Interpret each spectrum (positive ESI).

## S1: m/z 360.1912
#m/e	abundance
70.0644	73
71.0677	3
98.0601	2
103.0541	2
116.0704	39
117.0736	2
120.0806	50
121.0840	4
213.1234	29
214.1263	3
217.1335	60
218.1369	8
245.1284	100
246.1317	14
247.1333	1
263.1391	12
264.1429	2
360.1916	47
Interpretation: [M+H]+ of C19H25N3O4; probably Phe-Pro-Pro, NC(Cc1ccccc1)C(=O)N1CCCC1C(=O)N1CCCC1C(=O)O or a near isomer. Eluted at 214 s.
Assigned peaks: 360.1916 precursor | 263.1391 C14H19N2O3+ (C5H7NO lost) | 245.1284 C14H17N2O2+ | 217.1335 C13H17N2O+ | 213.1234 C10H17N2O3+ | 120.0806 C8H10N+ | 116.0704 C5H10NO2+ | 70.0644 C4H8N+
Structure candidates for C19H25N3O4 [M+H]+, most likely first: Phe-Pro-Pro, NC(Cc1ccccc1)C(=O)N1CCCC1C(=O)N1CCCC1C(=O)O: 0.75 | something else: 0.25

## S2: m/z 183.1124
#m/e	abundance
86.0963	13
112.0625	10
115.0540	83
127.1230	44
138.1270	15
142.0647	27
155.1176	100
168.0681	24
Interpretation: Likely formula C9H14N2O2 ([M+H]+, ion C9H15N2O2+). Eluted at 208 s.
Assigned peaks: 155.1176 C8H15N2O+ (CO lost) | 127.1230 C7H15N2+ (C2O2 lost) | 86.0963 C5H12N+ (C4H3NO2 lost)
Structure candidates for C9H14N2O2 [M+H]+, most likely first: Cyclo(dehydroala-Leu), C=C1NC(=O)C(CC(C)C)NC1=O: 0.25 | Brevibactin B, CC=C1NC(=O)C(C(C)C)NC1=O: 0.04 | something else: 0.71

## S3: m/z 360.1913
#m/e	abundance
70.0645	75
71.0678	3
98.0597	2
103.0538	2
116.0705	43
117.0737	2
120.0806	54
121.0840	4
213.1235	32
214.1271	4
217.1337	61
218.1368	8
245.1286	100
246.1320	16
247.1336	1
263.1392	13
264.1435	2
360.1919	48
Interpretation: [M+H]+ of C19H25N3O4; probably Phe-Pro-Pro, NC(Cc1ccccc1)C(=O)N1CCCC1C(=O)N1CCCC1C(=O)O or a near isomer. Eluted at 213 s.
Assigned peaks: 360.1919 precursor | 263.1392 C14H19N2O3+ (C5H7NO lost) | 245.1286 C14H17N2O2+ | 217.1337 C13H17N2O+ | 213.1235 C10H17N2O3+ | 120.0806 C8H10N+ | 116.0705 C5H10NO2+ | 70.0645 C4H8N+
Structure candidates for C19H25N3O4 [M+H]+, most likely first: Phe-Pro-Pro, NC(Cc1ccccc1)C(=O)N1CCCC1C(=O)N1CCCC1C(=O)O: 0.75 | something else: 0.25

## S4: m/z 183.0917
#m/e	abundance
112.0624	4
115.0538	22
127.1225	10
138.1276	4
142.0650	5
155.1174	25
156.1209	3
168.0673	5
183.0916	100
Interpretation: [M+H]+ of C12H10N2, probably Harman, Cc1nccc2c1[nH]c1ccccc12. Eluted at 209 s.

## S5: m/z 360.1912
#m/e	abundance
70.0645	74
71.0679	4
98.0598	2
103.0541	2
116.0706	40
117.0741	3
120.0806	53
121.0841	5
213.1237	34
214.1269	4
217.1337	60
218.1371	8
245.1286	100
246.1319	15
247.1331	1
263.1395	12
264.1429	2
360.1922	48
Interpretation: [M+H]+ of C19H25N3O4; probably Phe-Pro-Pro, NC(Cc1ccccc1)C(=O)N1CCCC1C(=O)N1CCCC1C(=O)O or a near isomer. Eluted at 212 s.
Assigned peaks: 360.1922 precursor | 263.1395 C14H19N2O3+ (C5H7NO lost) | 245.1286 C14H17N2O2+ | 217.1337 C13H17N2O+ | 213.1237 C10H17N2O3+ | 120.0806 C8H10N+ | 116.0706 C5H10NO2+ | 70.0645 C4H8N+
Structure candidates for C19H25N3O4 [M+H]+, most likely first: Phe-Pro-Pro, NC(Cc1ccccc1)C(=O)N1CCCC1C(=O)N1CCCC1C(=O)O: 0.75 | something else: 0.25

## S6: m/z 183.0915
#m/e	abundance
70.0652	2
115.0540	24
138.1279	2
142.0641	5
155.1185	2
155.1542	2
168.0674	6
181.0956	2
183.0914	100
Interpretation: [M+H]+ of C12H10N2, probably Harman, Cc1nccc2c1[nH]c1ccccc12. Class: Harmala alkaloids. Eluted at 222 s.
Assigned peaks: 183.0914 precursor | 168.0674 C11H8N2+• | 142.0641 C10H8N+ (C2H3N lost) | 115.0540 C9H7+ (C3H4N2 lost)
Structure candidates for C12H10N2 [M+H]+, most likely first: Harman, Cc1nccc2c1[nH]c1ccccc12: 0.86 | something else: 0.14

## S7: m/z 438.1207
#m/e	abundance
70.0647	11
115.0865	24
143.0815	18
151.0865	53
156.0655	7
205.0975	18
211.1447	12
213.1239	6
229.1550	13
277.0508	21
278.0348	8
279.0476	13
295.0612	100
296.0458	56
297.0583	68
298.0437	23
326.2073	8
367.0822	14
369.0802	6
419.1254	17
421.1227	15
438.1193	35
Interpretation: Ion formula probably C17H26Cl2N3O6+. A better scan would help confirm this. Eluted at 221 s.
Assigned peaks: 438.1193 precursor | 367.0822 C14H21Cl2N2O5+ (C3H5NO lost) | 296.0458 C11H16Cl2NO4+ | 295.0612 C11H17Cl2N2O3+ | 278.0348 C11H14Cl2NO3+ | 277.0508 C11H15Cl2N2O2+ | 229.1550 C11H21N2O3+ | 213.1239 C10H17N2O3+ | 211.1447 C11H19N2O2+ | 156.0655 C7H10NO3+ | 151.0865 C8H11N2O+ | 143.0815 C6H11N2O2+ | 115.0865 C5H11N2O+ | 70.0647 C4H8N+
Structure candidates for C17H25Cl2N3O6 [M+H]+, most likely first: Bactobolin D, CC(N)C(=O)NC(C)C(=O)NC1C2CC(O)CC(O)=C2C(=O)OC1(C)C(Cl)Cl: 0.30 | something else: 0.70

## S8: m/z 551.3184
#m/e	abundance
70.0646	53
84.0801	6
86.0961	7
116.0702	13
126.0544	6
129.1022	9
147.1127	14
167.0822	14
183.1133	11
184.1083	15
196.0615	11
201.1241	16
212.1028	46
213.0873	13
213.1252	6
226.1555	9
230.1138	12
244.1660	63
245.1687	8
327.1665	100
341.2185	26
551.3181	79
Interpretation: Likely formula C26H42N6O7 ([M+H]+, ion C26H43N6O7+). Eluted at 210 s.
Assigned peaks: 551.3181 precursor | 341.2185 C16H29N4O4+ | 327.1665 C14H23N4O5+ | 244.1660 C11H22N3O3+ | 230.1138 C9H16N3O4+ | 226.1555 C11H20N3O2+ | 212.1028 C9H14N3O3+ | 201.1241 C9H17N2O3+ | 184.1083 C8H14N3O2+ | 183.1133 C9H15N2O2+ | 167.0822 C8H11N2O2+ | 147.1127 C6H15N2O2+ | 129.1022 C6H13N2O+ | 126.0544 C6H8NO2+ | 116.0702 C5H10NO2+ | 86.0961 C5H12N+ | 84.0801 C5H10N+ | 70.0646 C4H8N+

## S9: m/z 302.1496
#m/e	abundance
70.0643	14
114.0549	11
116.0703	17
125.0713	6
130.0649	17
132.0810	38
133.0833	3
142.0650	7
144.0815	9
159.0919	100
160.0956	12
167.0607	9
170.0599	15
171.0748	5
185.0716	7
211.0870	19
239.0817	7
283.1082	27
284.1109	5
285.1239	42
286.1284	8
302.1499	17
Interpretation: [M+H]+ of C16H19N3O3; probably trp-pro, NC(Cc1c[nH]c2ccccc12)C(=O)N1CCCC1C(=O)O or a near isomer. Eluted at 218 s.
Assigned peaks: 302.1499 precursor | 285.1239 C16H17N2O3+ (NH3 lost) | 239.0817 C14H11N2O2+ (C2H9NO lost) | 211.0870 C13H11N2O+ (C3H9NO2 lost) | 185.0716 C11H9N2O+ | 170.0599 C11H8NO+ | 167.0607 C11H7N2+ | 159.0919 C10H11N2+ | 144.0815 C10H10N+ | 142.0650 C10H8N+ | 132.0810 C9H10N+ | 130.0649 C9H8N+ | 125.0713 C6H9N2O+ | 116.0703 C5H10NO2+ | 114.0549 C5H8NO2+ | 70.0643 C4H8N+
Structure candidates for C16H19N3O3 [M+H]+, most likely first: trp-pro, NC(Cc1c[nH]c2ccccc12)C(=O)N1CCCC1C(=O)O: 0.85 | something else: 0.15

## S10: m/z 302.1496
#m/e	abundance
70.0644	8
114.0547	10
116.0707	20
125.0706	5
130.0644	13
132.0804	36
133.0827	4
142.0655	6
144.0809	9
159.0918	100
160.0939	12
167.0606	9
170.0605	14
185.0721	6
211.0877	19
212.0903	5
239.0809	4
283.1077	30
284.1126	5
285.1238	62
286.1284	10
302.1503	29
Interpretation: [M+H]+ of C16H19N3O3; probably trp-pro, NC(Cc1c[nH]c2ccccc12)C(=O)N1CCCC1C(=O)O or a near isomer. Eluted at 217 s.
Assigned peaks: 302.1503 precursor | 285.1238 C16H17N2O3+ (NH3 lost) | 239.0809 C14H11N2O2+ (C2H9NO lost) | 211.0877 C13H11N2O+ (C3H9NO2 lost) | 185.0721 C11H9N2O+ | 170.0605 C11H8NO+ | 167.0606 C11H7N2+ | 159.0918 C10H11N2+ | 144.0809 C10H10N+ | 142.0655 C10H8N+ | 132.0804 C9H10N+ | 130.0644 C9H8N+ | 125.0706 C6H9N2O+ | 116.0707 C5H10NO2+ | 114.0547 C5H8NO2+ | 70.0644 C4H8N+
Structure candidates for C16H19N3O3 [M+H]+, most likely first: trp-pro, NC(Cc1c[nH]c2ccccc12)C(=O)N1CCCC1C(=O)O: 0.85 | something else: 0.15

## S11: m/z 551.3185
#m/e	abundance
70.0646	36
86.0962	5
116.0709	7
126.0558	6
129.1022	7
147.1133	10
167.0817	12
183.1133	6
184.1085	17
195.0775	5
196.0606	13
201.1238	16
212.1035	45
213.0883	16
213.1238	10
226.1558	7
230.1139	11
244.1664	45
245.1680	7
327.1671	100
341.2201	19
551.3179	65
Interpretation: Likely formula C26H42N6O7 ([M+H]+, ion C26H43N6O7+). Eluted at 212 s.
Assigned peaks: 551.3179 precursor | 327.1671 C14H23N4O5+ | 244.1664 C11H22N3O3+ | 230.1139 C9H16N3O4+ | 226.1558 C11H20N3O2+ | 213.1238 C10H17N2O3+ | 212.1035 C9H14N3O3+ | 201.1238 C9H17N2O3+ | 195.0775 C9H11N2O3+ | 184.1085 C8H14N3O2+ | 183.1133 C9H15N2O2+ | 167.0817 C8H11N2O2+ | 147.1133 C6H15N2O2+ | 129.1022 C6H13N2O+ | 126.0558 C6H8NO2+ | 116.0709 C5H10NO2+ | 86.0962 C5H12N+ | 70.0646 C4H8N+

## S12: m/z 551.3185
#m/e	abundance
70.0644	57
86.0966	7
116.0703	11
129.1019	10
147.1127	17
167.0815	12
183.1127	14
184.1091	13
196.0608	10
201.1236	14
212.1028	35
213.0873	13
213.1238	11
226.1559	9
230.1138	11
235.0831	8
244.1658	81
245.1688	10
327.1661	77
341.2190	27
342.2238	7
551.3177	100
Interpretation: Likely formula C26H42N6O7 ([M+H]+, ion C26H43N6O7+). Eluted at 207 s.
Assigned peaks: 551.3177 precursor | 341.2190 C16H29N4O4+ | 327.1661 C14H23N4O5+ | 244.1658 C11H22N3O3+ | 235.0831 C10H11N4O3+ | 230.1138 C9H16N3O4+ | 226.1559 C11H20N3O2+ | 213.1238 C10H17N2O3+ | 212.1028 C9H14N3O3+ | 201.1236 C9H17N2O3+ | 183.1127 C9H15N2O2+ | 167.0815 C8H11N2O2+ | 147.1127 C6H15N2O2+ | 129.1019 C6H13N2O+ | 116.0703 C5H10NO2+ | 86.0966 C5H12N+ | 70.0644 C4H8N+

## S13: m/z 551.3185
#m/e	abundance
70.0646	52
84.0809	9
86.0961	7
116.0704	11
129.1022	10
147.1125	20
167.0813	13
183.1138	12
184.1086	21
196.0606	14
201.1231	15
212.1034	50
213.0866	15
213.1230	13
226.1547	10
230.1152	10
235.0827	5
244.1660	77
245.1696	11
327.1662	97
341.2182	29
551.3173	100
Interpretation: Likely formula C26H42N6O7 ([M+H]+, ion C26H43N6O7+). Class: Polypeptides. Eluted at 209 s.
Assigned peaks: 551.3173 precursor | 341.2182 C16H29N4O4+ | 327.1662 C14H23N4O5+ | 244.1660 C11H22N3O3+ | 226.1547 C11H20N3O2+ | 213.1230 C10H17N2O3+ | 213.0866 C9H13N2O4+ | 212.1034 C9H14N3O3+ | 201.1231 C9H17N2O3+ | 184.1086 C8H14N3O2+ | 183.1138 C9H15N2O2+ | 167.0813 C8H11N2O2+ | 147.1125 C6H15N2O2+ | 129.1022 C6H13N2O+ | 116.0704 C5H10NO2+ | 86.0961 C5H12N+ | 84.0809 C5H10N+ | 70.0646 C4H8N+

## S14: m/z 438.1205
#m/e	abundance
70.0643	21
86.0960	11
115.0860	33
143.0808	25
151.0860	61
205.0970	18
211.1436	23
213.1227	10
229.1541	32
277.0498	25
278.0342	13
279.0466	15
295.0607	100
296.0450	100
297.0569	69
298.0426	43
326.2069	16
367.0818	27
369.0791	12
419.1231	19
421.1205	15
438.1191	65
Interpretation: Ion formula probably C17H26Cl2N3O6+. A better scan would help confirm this. Eluted at 222 s.
Assigned peaks: 438.1191 precursor | 367.0818 C14H21Cl2N2O5+ (C3H5NO lost) | 297.0569 C14H15Cl2N2O+ | 296.0450 C11H16Cl2NO4+ | 295.0607 C11H17Cl2N2O3+ | 279.0466 C14H13Cl2N2+ | 278.0342 C11H14Cl2NO3+ | 277.0498 C11H15Cl2N2O2+ | 229.1541 C11H21N2O3+ | 213.1227 C10H17N2O3+ | 211.1436 C11H19N2O2+ | 205.0970 C11H13N2O2+ | 151.0860 C8H11N2O+ | 143.0808 C6H11N2O2+ | 115.0860 C5H11N2O+ | 86.0960 C5H12N+ | 70.0643 C4H8N+
Structure candidates for C17H25Cl2N3O6 [M+H]+, most likely first: Bactobolin D, CC(N)C(=O)NC(C)C(=O)NC1C2CC(O)CC(O)=C2C(=O)OC1(C)C(Cl)Cl: 0.30 | something else: 0.70

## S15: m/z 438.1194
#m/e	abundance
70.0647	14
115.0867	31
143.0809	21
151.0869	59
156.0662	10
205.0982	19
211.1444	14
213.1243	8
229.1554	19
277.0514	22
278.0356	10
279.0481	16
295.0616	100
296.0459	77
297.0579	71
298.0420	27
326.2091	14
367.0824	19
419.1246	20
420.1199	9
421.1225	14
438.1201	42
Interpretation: Likely formula C17H25Cl2N3O6 ([M+H]+, ion C17H26Cl2N3O6+). A better scan would help confirm this. Eluted at 219 s.
Assigned peaks: 438.1201 precursor | 367.0824 C14H21Cl2N2O5+ (C3H5NO lost) | 296.0459 C11H16Cl2NO4+ | 295.0616 C11H17Cl2N2O3+ | 278.0356 C11H14Cl2NO3+ | 277.0514 C11H15Cl2N2O2+ | 229.1554 C11H21N2O3+ | 213.1243 C10H17N2O3+ | 211.1444 C11H19N2O2+ | 156.0662 C7H10NO3+ | 151.0869 C8H11N2O+ | 143.0809 C6H11N2O2+ | 115.0867 C5H11N2O+ | 70.0647 C4H8N+
Structure candidates for C17H25Cl2N3O6 [M+H]+, most likely first: Bactobolin D, CC(N)C(=O)NC(C)C(=O)NC1C2CC(O)CC(O)=C2C(=O)OC1(C)C(Cl)Cl: 0.30 | something else: 0.70

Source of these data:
Organism or sample type: Burkholderia thailandensis
MS platform: impact II
Extract: ethyl acetate (100%)
Material: bacterial culture extract
Accession: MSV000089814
